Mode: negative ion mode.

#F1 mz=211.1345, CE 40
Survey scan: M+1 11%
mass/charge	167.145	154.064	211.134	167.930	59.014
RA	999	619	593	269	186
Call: Ion C12H19O3-, likely [M-H]- of C12H20O3; structure open. RT = 12.2 min.
Annotated peaks: 59.014 C2H3O2- | 154.064 C8H10O3-• | 167.145 C11H19O- (loss of CO2) | 211.134 C12H19O3- (precursor)

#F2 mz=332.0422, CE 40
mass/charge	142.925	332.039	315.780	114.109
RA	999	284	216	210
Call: Likely inorganic or metal-containing ion. A better scan would help confirm this. RT = 12.1 min

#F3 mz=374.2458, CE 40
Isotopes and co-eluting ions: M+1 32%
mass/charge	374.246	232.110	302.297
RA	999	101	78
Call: Tentatively CC(C)(C)C(=O)Nc1cc(NC(=O)C(C)(C)C)cc(NC(=O)C(C)(C)C)c1 (C21H33N3O3, [M-H]-). A better scan would help confirm this. RT = 12.1 min.
Annotated peaks: 232.110 C12H14N3O2- | 374.246 C21H32N3O3- (precursor)
Possible structures for C21H33N3O3 [M-H]- (probability): CC(C)(C)C(=O)Nc1cc(NC(=O)C(C)(C)C)cc(NC(=O)C(C)(C)C)c1: 59% | CC(C)(C)C(=O)Nc1ccc(NC(=O)C(C)(C)C)c(NC(=O)C(C)(C)C)c1: 3% | none of these: 38%

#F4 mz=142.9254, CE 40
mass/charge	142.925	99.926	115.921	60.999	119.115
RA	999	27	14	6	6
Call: Best ion formula, uncertain: C3BrN2-. A better scan would help confirm this. RT = 12.3 min

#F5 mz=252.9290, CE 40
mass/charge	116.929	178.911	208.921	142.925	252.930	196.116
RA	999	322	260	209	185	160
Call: Likely inorganic or metal-containing ion. The spectrum may be mixed. RT = 12.2 min

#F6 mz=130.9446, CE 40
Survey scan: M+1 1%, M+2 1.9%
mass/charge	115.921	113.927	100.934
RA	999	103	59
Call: Likely inorganic or metal-containing ion. RT = 12.2 min

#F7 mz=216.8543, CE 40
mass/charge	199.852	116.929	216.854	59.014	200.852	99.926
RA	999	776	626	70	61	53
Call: Likely inorganic or metal-containing ion. RT = 12.2 min

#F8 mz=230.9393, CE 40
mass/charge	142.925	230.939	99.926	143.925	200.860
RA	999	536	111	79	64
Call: Likely inorganic or metal-containing ion. RT = 12.2 min

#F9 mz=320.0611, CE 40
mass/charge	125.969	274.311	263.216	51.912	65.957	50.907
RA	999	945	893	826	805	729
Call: Likely inorganic or metal-containing ion. RT = 12.0 min

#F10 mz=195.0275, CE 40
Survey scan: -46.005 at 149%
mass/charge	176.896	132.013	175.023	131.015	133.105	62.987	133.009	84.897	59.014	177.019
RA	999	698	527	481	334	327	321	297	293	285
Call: Likely inorganic or metal-containing ion. A better scan would help confirm this. RT = 12.1 min

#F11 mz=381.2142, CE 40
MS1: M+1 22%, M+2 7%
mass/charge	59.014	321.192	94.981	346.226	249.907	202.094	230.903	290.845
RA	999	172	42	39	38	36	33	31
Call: Best ion formula, uncertain: C17H33O9-. A better scan would help confirm this. RT = 12.0 min.
Annotated peaks: 59.014 C2H3O2- | 321.192 C15H29O7- (loss of C2H4O2)

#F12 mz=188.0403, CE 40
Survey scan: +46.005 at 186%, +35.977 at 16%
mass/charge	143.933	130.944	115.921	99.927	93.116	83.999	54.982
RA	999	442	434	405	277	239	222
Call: Likely inorganic or metal-containing ion. A better scan would help confirm this. RT = 12.2 min

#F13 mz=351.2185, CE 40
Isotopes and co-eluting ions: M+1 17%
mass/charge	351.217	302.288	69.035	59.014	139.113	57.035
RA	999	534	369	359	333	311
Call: The ion is C20H31O5-. RT = 12.2 min.
Annotated peaks: 57.035 C3H5O- | 59.014 C2H3O2- | 69.035 C4H5O- | 139.113 C9H15O- | 351.217 C20H31O5- (precursor)

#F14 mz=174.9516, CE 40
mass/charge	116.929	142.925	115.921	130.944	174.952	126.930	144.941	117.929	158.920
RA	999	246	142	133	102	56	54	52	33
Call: Likely inorganic or metal-containing ion. RT = 12.0 min

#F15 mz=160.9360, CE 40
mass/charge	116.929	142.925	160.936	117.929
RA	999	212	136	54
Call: Likely inorganic or metal-containing ion. RT = 12.1 min

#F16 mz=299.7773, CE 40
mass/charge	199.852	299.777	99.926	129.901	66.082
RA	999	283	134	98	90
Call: Likely inorganic or metal-containing ion. RT = 12.1 min

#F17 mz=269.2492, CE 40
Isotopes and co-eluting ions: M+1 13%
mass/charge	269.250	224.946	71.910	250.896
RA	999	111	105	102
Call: The ion is C17H33O2-. RT = 12.1 min

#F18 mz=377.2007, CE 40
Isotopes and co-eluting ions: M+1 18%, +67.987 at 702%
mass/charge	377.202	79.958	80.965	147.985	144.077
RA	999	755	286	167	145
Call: Ion C18H33O6S-, likely [M-H]- of C18H34O6S; structure open. A better scan would help confirm this. RT = 12.2 min.
Annotated peaks: 80.965 HO3S- | 377.202 C18H33O6S- (precursor)

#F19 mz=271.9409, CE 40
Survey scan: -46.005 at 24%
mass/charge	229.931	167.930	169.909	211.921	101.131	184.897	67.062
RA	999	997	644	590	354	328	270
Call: Likely inorganic or metal-containing ion. RT = 12.1 min

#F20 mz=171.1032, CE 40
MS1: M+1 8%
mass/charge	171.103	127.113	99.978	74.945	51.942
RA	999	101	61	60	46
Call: The ion is C9H15O3-. RT = 12.1 min

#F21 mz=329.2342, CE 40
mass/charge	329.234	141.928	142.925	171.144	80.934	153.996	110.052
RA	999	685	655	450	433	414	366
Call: Best ion formula, uncertain: C18H33O5-. This ion alone may not settle the call. Some main peaks are unassigned, so the spectrum may be mixed. RT = 12.2 min

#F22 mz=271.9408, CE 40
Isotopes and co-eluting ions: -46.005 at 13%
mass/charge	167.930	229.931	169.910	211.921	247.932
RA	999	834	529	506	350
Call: Likely inorganic or metal-containing ion. RT = 12.3 min

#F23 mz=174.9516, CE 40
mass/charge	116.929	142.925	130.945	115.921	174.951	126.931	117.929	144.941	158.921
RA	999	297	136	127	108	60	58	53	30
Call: Likely inorganic or metal-containing ion. RT = 12.2 min

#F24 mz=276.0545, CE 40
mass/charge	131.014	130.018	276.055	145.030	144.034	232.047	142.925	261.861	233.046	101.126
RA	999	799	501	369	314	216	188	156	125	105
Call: Ranked ion formulas (unconfirmed): C13H11ClN3O2- (61% of fragment height). RT = 12.0 min

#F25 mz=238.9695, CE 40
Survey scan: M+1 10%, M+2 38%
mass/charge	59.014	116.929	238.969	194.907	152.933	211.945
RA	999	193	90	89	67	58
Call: Ranked ion formulas (unconfirmed): C6H7O6S2- (56% of fragment height). RT = 12.0 min

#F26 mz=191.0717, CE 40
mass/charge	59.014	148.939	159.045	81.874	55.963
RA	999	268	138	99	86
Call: Mass differences fit CH4O to 159.045. Ranked ion formulas (unconfirmed): C11H11O3- (55% of fragment height). Top candidate: [M-H]- of C11H12O3. Assuming C11H11O3-: fragment formulas: 159.045 C10H7O2-, 59.014 C2H3O2-. RT = 12.2 min

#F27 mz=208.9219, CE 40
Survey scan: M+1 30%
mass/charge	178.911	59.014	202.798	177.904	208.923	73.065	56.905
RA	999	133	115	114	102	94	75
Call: Likely inorganic or metal-containing ion. A better scan would help confirm this. RT = 12.2 min

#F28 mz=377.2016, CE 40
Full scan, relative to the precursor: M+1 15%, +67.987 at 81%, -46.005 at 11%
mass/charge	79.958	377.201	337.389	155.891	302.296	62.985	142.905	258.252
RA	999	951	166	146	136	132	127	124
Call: Best ion formula, uncertain: C18H33O6S-. A better scan would help confirm this. RT = 12.2 min

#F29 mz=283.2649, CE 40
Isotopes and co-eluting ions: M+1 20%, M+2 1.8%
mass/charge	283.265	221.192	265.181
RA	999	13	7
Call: Likely stearic acid, CCCCCCCCCCCCCCCCCC(=O)O or a close isomer (C18H36O2, [M-H]-). Likely class: Fatty Acyls. RT = 12.1 min.
Annotated peaks: 221.192 C15H25O- (loss of C3H10O) | 283.265 C18H35O2- (precursor)
Possible structures for C18H36O2 [M-H]- (probability): stearic acid, CCCCCCCCCCCCCCCCCC(=O)O: 79% | none of these: 21%

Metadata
Species: Mus musculus
Acquired on: Thermo Q Exactive HF hybrid Orbitrap
Genotype: FMR1 knockout
Material: anterior cingulate cortex
This injection: chromatography: Reversed phase; Thermo Hypersil GOLD aQ (100 x 2.1mm,1.9um); sample source: Anterior Cingulate Cortex; treatment: KO
Project: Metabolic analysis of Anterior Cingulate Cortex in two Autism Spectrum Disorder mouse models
